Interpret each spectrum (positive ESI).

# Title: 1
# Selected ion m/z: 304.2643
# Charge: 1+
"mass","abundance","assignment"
"91.054","7","C7H7+"
"113.925","5",""
"121.102","7","C9H13+ (loss of C11H21NO)"
"122.107","5",""
"135.118","17","C10H15+ (loss of C10H19NO)"
"149.135","11","C11H17+ (loss of C9H17NO)"
"163.151","5","C12H19+ (loss of C8H15NO)"
"212.240","8","C14H30N+ (loss of C6H4O)"
"304.265","100","C20H34NO+ (precursor)"
$$$$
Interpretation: Ion C20H34NO+, likely [M+H]+ of C20H33NO; structure open. Confidence 0.74. RT = 2958 s

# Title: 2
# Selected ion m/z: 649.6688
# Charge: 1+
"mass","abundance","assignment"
"97.103","4","C7H13+"
"111.118","6","C8H15+"
"135.120","5","C10H15+"
"180.793","3",""
"301.215","4",""
"312.329","100","C20H42NO+"
"321.314","5",""
"338.345","8","C22H44NO+"
"371.833","4",""
$$$$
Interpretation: Ion formula probably C42H85N2O2+. Confidence 0.62. RT = 3091 s

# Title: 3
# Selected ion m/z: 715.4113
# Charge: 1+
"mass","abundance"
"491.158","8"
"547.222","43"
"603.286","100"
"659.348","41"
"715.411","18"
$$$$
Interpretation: Precursor loses C4H8 to 659.348. Ranked ion formulas (unconfirmed): C40H59O11+, score 0.14. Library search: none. RT = 2978 s

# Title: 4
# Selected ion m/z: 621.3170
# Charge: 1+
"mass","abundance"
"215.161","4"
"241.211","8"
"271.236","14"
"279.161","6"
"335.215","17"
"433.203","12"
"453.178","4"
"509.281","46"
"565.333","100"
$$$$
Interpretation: Ion formula C33H51O7P2+; adduct and structure open. This scan alone may not settle the call. RT = 2988 s

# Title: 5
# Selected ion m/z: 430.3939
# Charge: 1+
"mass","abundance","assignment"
"156.089","6",""
"174.120","71",""
"297.282","100","C19H37O2+ (loss of C6H15NO2)"
"318.974","3",""
"320.986","3",""
"412.450","11",""
$$$$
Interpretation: Ion formula C25H52NO4+; adduct and structure open. This scan alone may not settle the call. Confidence 0.98. RT = 2954 s

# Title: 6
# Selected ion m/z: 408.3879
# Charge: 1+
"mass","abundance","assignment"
"115.129","3",""
"126.114","5",""
"144.141","100","C8H18NO+"
"247.222","6",""
"265.331","10",""
"282.285","64","C18H36NO+ (loss of C8H14O)"
"390.428","24",""
$$$$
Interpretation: Ion formula probably C26H50NO2+. Confidence 0.79. RT = 2979 s

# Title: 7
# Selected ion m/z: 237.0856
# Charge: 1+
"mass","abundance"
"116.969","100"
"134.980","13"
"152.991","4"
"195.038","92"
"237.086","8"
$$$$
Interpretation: Likely calcium adduct ion: CaC8H21O3S+. Confidence 0.93. RT = 2999 s

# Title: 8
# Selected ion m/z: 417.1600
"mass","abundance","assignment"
"117.011","25",""
"147.022","6","C5H8O3P+"
"147.118","3","C11H15+"
"159.023","1",""
"165.033","8",""
"189.165","1",""
"210.994","2","C5H9O5P2+"
"215.086","1",""
"215.145","1","C15H19O+"
"223.055","1",""
"229.005","6","C5H11O6P2+ (loss of C14H20)"
"271.210","1",""
"279.118","1",""
"305.037","3","C11H15O6P2+ (loss of C8H16)"
"331.089","3","C14H21O5P2+ (loss of C5H10O)"
"353.191","1",""
"361.100","16","C15H23O6P2+ (loss of C4H8)"
"387.152","5","C18H29O5P2+ (loss of CH2O)"
"417.163","100","C19H31O6P2+ (precursor)"
$$$$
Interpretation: Tentatively CC(C)(C)c1ccc(OP2OCC3(COP(O)OC3)CO2)c(C(C)(C)C)c1 or a related isomer (C19H30O6P2, [M+H]+). Confidence 0.52. RT = 3011 s.
Structure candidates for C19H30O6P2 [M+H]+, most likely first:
CC(C)(C)c1ccc(OP2OCC3(COP(O)OC3)CO2)c(C(C)(C)C)c1 (35%)
CC(C)(C)c1cccc(C(C)(C)C)c1OP1OCC2(COP(O)OC2)CO1 (in silico) (3%)
not listed (62%)

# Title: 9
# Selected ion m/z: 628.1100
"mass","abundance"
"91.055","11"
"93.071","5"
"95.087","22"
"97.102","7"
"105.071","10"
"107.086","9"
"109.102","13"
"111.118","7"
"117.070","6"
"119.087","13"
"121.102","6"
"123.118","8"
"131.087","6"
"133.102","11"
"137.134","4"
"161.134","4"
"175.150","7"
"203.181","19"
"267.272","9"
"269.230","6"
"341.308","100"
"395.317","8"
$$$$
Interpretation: Fragments with one fitting formula: 111.118 C8H15+, 97.102 C7H13+. Formula: undetermined. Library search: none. RT = 3137 s

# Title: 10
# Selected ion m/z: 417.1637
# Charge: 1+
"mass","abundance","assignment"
"147.063","5",""
"165.093","3",""
"210.961","4",""
"215.210","6",""
"223.071","3",""
"229.012","4",""
"271.256","2",""
"279.104","12",""
"305.044","15",""
"335.201","24",""
"361.133","100","C16H27O5P2+ (loss of C3H4O)"
"361.735","3",""
"387.214","7",""
$$$$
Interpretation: [M+H]+ of C19H30O6P2; best candidate, uncertain: CC(C)(C)c1ccc(OP2OCC3(COP(O)OC3)CO2)c(C(C)(C)C)c1. This scan alone may not settle the call. Confidence 0.52. RT = 3070 s.
Structure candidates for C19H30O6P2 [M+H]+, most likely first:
CC(C)(C)c1ccc(OP2OCC3(COP(O)OC3)CO2)c(C(C)(C)C)c1 (52%)
not listed (48%)

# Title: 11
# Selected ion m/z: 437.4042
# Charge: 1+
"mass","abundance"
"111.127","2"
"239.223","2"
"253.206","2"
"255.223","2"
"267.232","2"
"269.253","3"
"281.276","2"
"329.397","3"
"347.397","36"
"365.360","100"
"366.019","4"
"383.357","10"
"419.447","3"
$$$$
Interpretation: Ion formula probably C28H53O3+. This scan alone may not settle the call. Some main peaks are unassigned, so the spectrum may be mixed. RT = 3092 s

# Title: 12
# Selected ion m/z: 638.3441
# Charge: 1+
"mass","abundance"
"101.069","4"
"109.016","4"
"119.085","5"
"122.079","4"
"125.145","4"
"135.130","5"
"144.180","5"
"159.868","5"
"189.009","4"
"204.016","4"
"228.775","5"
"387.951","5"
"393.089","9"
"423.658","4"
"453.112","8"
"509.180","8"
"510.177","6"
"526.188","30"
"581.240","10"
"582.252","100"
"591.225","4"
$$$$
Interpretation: Ion formula probably C33H54NO7P2+. This ion alone may not settle the call. Some main peaks are unassigned, so the spectrum may be mixed. RT = 3051 s

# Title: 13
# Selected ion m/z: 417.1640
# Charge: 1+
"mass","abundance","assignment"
"147.015","3",""
"165.067","4",""
"210.924","5",""
"215.129","2",""
"279.106","5",""
"304.267","58",""
"305.194","28",""
"335.169","6",""
"361.103","100","C15H23O6P2+ (loss of C4H8)"
"361.821","2",""
"387.131","8",""
$$$$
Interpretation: [M+H]+ of C19H30O6P2; best candidate, uncertain: CC(C)(C)c1ccc(OP2OCC3(COP(O)OC3)CO2)c(C(C)(C)C)c1. This scan alone may not settle the call. Confidence 0.52. RT = 2952 s.
Structure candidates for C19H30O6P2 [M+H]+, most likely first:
CC(C)(C)c1ccc(OP2OCC3(COP(O)OC3)CO2)c(C(C)(C)C)c1 (52%)
not listed (48%)

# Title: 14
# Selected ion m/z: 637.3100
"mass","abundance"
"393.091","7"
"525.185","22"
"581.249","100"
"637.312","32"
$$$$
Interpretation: Precursor loses C4H8 to 581.249. Ranked ion formulas (unconfirmed): C29H49O15+, score 0.32. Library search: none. RT = 3053 s

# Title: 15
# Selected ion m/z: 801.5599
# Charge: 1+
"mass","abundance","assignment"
"203.090","8",""
"219.153","100","C13H19N2O+"
"503.939","3",""
"560.221","4",""
"728.567","6",""
"782.864","2",""
"783.998","10",""
"784.685","18",""
$$$$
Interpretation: Ion formula probably C48H73N4O6+. This ion alone may not settle the call. Confidence 0.68. RT = 3111 s

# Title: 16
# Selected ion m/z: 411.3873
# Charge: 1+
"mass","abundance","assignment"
"95.087","5","C7H11+"
"109.102","100","C8H13+"
"141.013","3",""
"177.024","3",""
"226.253","3",""
"298.930","3",""
"332.949","3",""
"355.150","7",""
"411.390","4","C26H51O3+ (precursor)"
$$$$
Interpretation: Ion formula probably C26H51O3+. Confidence 0.74. RT = 3122 s.
Structure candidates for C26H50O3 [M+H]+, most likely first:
4-(oxolan-2-yl)butan-2-yl octadecanoate, CCCCCCCCCCCCCCCCCC(=O)OC(C)CCC1CCCO1 (20%)
6-(oxiran-2-yl)hexyl octadecanoate, CCCCCCCCCCCCCCCCCC(=O)OCCCCCCC1CO1 (8%)
octyl (Z,12R)-12-hydroxyoctadec-9-enoate, CCCCCCCCOC(=O)CCCCCCCC=CCC(O)CCCCCC (7%)
not listed (65%)

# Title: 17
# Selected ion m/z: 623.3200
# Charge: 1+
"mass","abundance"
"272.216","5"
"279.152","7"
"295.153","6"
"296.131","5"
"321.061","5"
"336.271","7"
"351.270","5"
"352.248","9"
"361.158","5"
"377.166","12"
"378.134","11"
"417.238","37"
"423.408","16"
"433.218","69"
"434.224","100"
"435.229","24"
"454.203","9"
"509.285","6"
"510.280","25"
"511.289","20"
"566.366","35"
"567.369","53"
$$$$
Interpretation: Ion formula probably C33H51O7P2+. What was isolated is the M+2 isotope of that ion. RT = 3010 s

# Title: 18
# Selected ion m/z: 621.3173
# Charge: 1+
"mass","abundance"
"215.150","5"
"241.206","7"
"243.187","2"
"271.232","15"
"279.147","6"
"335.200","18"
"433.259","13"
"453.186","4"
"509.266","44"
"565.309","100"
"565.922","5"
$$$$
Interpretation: Ion formula C33H51O7P2+; adduct and structure open. This scan alone may not settle the call. RT = 3049 s

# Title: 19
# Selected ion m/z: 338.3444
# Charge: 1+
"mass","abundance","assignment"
"95.087","11","C7H11+"
"97.102","20","C7H13+"
"100.077","8","C5H10NO+"
"109.102","9","C8H13+"
"111.082","6","C7H11O+"
"111.118","15","C8H15+"
"114.093","12","C6H12NO+"
"121.102","7","C9H13+"
"123.118","7","C9H15+"
"125.097","6","C8H13O+"
"125.134","6","C9H17+"
"128.108","12","C7H14NO+"
"135.118","10","C10H15+"
"139.113","6","C9H15O+ (loss of C13H29N)"
"142.124","8","C8H16NO+ (loss of C14H28)"
"149.134","11","C11H17+ (loss of C11H27NO)"
"156.140","6","C9H18NO+ (loss of C13H26)"
"163.150","7","C12H19+ (loss of C10H25NO)"
"177.166","5","C13H21+ (loss of C9H23NO)"
"303.308","30","C22H39+ (loss of H2O + NH3)"
"321.318","33","C22H41O+ (loss of NH3)"
"338.345","100","C22H44NO+ (precursor)"
$$$$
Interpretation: Tentatively the lipid FA 22:1 amide (C22H43NO, [M+H]+). Confidence 0.60. RT = 3135 s

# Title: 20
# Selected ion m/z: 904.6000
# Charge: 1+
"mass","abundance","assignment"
"552.441","9","C29H63NO6P+"
"603.637","19",""
"604.626","20",""
"605.648","100",""
"621.159","15",""
"624.657","12",""
"633.886","8",""
"636.457","7","C36H62NO8+"
"638.535","11","C38H73NO4P+"
"640.447","7",""
"699.345","8",""
"739.590","6",""
"762.637","10","C46H84NO7+ (loss of CH3O6P)"
"771.650","12","C45H87O9+ (loss of C2NO4P)"
"799.832","8",""
"844.560","9",""
"848.003","10",""
"859.559","7",""
"869.242","6",""
"875.065","11",""
"886.620","22",""
"887.881","63",""
$$$$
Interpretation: Ion formula probably C47H87NO13P+. Confidence 0.58. RT = 3096 s

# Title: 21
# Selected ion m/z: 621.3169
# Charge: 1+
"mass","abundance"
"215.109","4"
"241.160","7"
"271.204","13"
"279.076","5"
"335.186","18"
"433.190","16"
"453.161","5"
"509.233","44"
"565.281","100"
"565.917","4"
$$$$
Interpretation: Ion formula C33H51O7P2+; adduct and structure open. This scan alone may not settle the call. RT = 3111 s

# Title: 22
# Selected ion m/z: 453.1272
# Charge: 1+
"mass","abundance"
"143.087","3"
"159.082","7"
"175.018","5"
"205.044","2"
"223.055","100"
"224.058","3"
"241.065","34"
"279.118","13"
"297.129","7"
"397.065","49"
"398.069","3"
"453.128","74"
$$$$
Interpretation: Precursor loses C4H8 to 397.065. Ranked ion formulas (unconfirmed): C22H21N4O5S+, score 0.12. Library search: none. RT = 3121 s

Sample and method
Sample origin: Mus musculus
Instrument: LTQ Orbitrap Velos
Study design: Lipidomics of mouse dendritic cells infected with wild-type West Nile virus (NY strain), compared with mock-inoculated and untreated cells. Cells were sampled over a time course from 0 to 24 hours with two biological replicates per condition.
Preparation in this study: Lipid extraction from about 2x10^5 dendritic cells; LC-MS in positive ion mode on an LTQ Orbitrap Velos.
Treatment: untreated
Time: 0 h
Material: dendritic cells
Method: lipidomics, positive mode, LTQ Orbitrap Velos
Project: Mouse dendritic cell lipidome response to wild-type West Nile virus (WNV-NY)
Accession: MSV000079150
